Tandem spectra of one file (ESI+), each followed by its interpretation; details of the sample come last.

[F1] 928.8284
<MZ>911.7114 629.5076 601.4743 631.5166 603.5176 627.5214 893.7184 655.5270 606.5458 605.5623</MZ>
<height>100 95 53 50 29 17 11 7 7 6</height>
Composition C59H110NO6+; not identified further. A better scan would help confirm this. Retention 28.1 min.

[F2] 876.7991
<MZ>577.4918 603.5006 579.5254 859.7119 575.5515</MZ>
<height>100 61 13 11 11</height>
Composition C55H106NO6+; not identified further. A better scan would help confirm this. Much of the strong signal is not assigned to this ion. Retention 28.2 min.

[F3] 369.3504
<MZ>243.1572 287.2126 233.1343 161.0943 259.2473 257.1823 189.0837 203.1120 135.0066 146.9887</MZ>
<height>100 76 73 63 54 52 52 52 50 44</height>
Ion formula probably C27H45+. A better scan would help confirm this. Much of the strong signal is not assigned to this ion. Retention 28.2 min.

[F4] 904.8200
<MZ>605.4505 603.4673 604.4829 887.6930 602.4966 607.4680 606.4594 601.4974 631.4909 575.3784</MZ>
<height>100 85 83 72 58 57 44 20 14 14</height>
Ion formula probably C57H108NO6+. The selected precursor is its M+2 isotope peak. Retention 28.2 min.

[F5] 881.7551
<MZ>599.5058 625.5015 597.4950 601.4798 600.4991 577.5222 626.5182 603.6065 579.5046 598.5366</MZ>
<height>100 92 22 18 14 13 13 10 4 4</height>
Composition C55H102NaO6+; not identified further. A better scan would help confirm this. Retention 28.2 min.

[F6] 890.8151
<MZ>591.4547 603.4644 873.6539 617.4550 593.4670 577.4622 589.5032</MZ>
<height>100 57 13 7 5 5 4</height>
Composition C56H108NO6+; not identified further. A better scan would help confirm this. Much of the strong signal is not assigned to this ion. Retention 28.2 min.

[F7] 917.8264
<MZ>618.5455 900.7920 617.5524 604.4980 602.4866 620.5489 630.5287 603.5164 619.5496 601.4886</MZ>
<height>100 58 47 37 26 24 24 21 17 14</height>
Composition C57H109N2O6+; not identified further. This ion alone may not settle the call. Retention 28.2 min.

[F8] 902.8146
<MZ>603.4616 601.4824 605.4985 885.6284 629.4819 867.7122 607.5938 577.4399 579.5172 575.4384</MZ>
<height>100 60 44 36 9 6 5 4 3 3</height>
Ion formula probably C57H108NO6+. A better scan would help confirm this. Much of the strong signal is not assigned to this ion. Retention 28.3 min.

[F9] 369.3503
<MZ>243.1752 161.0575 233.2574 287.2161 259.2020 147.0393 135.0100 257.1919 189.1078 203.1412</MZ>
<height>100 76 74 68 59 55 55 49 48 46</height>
Composition C27H45+; not identified further. A better scan would help confirm this. Much of the strong signal is not assigned to this ion. Retention 28.4 min.

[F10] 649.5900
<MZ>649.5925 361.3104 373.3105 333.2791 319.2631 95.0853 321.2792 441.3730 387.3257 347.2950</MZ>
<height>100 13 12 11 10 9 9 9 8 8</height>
<assignment>"precursor" "C24H41O2+" "C25H41O2+" "C22H37O2+" "C21H35O2+" "C7H11+" "C21H37O2+" "C30H49O2+" "C26H43O2+" "C23H39O2+"</assignment>
Ion formula probably C45H77O2+. Retention 28.4 min.

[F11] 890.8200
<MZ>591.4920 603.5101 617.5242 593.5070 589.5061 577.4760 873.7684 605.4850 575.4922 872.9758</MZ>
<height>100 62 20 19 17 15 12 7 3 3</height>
Composition C56H108NO6+; not identified further. Much of the strong signal is not assigned to this ion. Retention 28.4 min.

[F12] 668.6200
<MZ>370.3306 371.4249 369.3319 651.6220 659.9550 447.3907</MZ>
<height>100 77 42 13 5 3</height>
Ion formula probably C41H82NO5+. A better scan would help confirm this. Retention 28.5 min.

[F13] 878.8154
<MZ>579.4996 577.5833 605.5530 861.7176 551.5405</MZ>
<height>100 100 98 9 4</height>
Likely formula C55H104O6 ([M+NH4]+, ion C55H108NO6+). Retention 28.6 min.

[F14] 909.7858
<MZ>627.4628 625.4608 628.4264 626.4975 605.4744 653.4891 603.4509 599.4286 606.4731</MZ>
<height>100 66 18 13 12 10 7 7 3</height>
Composition C57H106NaO6+; not identified further. A better scan would help confirm this. Retention 28.6 min.

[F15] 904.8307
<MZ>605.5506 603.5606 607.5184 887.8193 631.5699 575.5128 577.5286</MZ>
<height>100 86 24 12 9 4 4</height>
<assignment>"C39H73O4+" "C39H73NO3+•" "C37H69NO5+•" "" "" "" ""</assignment>
Ion formula probably C57H110NO6+. A better scan would help confirm this. Retention 28.7 min.

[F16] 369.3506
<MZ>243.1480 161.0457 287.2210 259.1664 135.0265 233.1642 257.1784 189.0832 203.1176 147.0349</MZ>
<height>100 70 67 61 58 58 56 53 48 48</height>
Composition C27H45+; not identified further. A better scan would help confirm this. Much of the strong signal is not assigned to this ion. Retention 28.7 min.

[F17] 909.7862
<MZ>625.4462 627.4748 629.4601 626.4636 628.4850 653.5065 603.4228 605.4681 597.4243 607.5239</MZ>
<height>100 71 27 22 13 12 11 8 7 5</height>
Ion formula probably C59H105O6+. A better scan would help confirm this. Much of the strong signal is not assigned to this ion. Retention 28.7 min.

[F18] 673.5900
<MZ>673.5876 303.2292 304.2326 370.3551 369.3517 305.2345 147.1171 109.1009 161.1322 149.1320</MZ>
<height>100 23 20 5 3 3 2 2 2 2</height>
Ion formula probably C45H78NaO2+. A better scan would help confirm this. Retention 28.8 min.

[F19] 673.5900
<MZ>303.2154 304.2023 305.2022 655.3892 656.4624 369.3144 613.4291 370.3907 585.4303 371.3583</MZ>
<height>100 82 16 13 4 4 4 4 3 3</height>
Ion formula probably C45H78NaO2+. A better scan would help confirm this. Much of the strong signal is not assigned to this ion. Retention 28.8 min.

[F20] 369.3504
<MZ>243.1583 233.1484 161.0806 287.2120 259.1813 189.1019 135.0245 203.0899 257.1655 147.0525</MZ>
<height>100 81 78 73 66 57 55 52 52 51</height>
Composition C27H45+; not identified further. A better scan would help confirm this. Much of the strong signal is not assigned to this ion. Retention 28.9 min.

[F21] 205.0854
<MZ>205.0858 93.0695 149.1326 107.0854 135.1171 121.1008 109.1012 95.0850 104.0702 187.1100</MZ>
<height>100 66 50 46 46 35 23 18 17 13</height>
Composition C12H13O3+; not identified further. Retention 28.9 min.

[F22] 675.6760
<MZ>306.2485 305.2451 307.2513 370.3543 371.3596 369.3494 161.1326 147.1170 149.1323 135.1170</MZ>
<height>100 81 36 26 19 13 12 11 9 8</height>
Fragments with one fitting formula: 161.1326 C12H17+, 149.1323 C11H17+, 147.1170 C11H15+, 135.1170 C10H15+. Retention 28.9 min.

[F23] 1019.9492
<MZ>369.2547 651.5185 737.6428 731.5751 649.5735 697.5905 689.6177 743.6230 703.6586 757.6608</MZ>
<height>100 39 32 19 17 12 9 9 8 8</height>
Ion formula probably C72H123O2+. A better scan would help confirm this. Retention 29.0 min.

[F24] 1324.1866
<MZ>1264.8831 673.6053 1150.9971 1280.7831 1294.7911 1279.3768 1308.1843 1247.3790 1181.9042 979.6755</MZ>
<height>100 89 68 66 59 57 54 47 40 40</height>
Composition C90H156NaO4+; not identified further. This ion alone may not settle the call. Much of the strong signal is not assigned to this ion. Retention 29.0 min.

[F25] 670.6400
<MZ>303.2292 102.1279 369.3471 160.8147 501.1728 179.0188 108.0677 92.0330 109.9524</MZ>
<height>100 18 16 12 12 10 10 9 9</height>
Ion formula probably C45H82NO2+. The selected precursor is its M+2 isotope peak. Retention 29.0 min.

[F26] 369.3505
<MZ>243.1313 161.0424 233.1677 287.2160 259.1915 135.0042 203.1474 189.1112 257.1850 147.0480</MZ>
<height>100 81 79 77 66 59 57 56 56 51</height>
Ion formula probably C27H45+. A better scan would help confirm this. Much of the strong signal is not assigned to this ion. Retention 29.1 min.

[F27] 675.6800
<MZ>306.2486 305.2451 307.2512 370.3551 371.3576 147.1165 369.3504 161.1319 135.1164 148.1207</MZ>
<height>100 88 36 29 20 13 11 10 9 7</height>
Fragments with one fitting formula: 161.1319 C12H17+, 147.1165 C11H15+, 135.1164 C10H15+. Retention 29.1 min.

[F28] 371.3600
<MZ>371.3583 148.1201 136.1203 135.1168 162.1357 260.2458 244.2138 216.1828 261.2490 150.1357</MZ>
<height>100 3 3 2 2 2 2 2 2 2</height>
Fragments with one fitting formula: 135.1168 C10H15+. Retention 29.1 min.

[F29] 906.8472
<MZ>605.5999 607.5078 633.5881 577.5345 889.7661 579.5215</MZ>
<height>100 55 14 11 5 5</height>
Composition C57H112NO6+; not identified further. A better scan would help confirm this. Retention 29.2 min.

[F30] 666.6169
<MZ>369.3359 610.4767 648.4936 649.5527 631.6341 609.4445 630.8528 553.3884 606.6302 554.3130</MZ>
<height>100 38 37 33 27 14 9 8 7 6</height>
Ion formula probably C45H80NO2+. A better scan would help confirm this. Much of the strong signal is not assigned to this ion. Retention 29.2 min.

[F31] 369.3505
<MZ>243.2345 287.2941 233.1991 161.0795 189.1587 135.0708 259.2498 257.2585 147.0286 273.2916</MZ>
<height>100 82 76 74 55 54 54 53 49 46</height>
Ion formula probably C27H45+. A better scan would help confirm this. Much of the strong signal is not assigned to this ion. Retention 29.3 min.

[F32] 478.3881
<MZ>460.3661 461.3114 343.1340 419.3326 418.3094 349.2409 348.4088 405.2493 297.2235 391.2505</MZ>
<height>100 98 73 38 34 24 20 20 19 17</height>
Ion formula probably C29H52NO4+. Much of the strong signal is not assigned to this ion. Retention 29.3 min.

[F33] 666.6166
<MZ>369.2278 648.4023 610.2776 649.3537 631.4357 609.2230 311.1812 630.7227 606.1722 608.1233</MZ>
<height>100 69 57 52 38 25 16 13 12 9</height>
Ion formula probably C45H80NO2+. A better scan would help confirm this. Much of the strong signal is not assigned to this ion. Retention 29.4 min.

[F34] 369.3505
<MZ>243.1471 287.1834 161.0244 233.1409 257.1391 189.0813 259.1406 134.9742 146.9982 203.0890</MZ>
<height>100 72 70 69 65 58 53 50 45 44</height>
Composition C27H45+; not identified further. A better scan would help confirm this. Much of the strong signal is not assigned to this ion. Retention 29.5 min.

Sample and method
Sample origin: Homo sapiens
Instrument: LTQ Velos ETD
Study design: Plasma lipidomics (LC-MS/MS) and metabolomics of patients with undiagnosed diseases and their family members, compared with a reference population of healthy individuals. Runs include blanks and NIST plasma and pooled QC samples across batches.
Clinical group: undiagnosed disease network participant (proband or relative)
Method: LC-MS/MS lipidomics, positive mode
Material: blood plasma
Title: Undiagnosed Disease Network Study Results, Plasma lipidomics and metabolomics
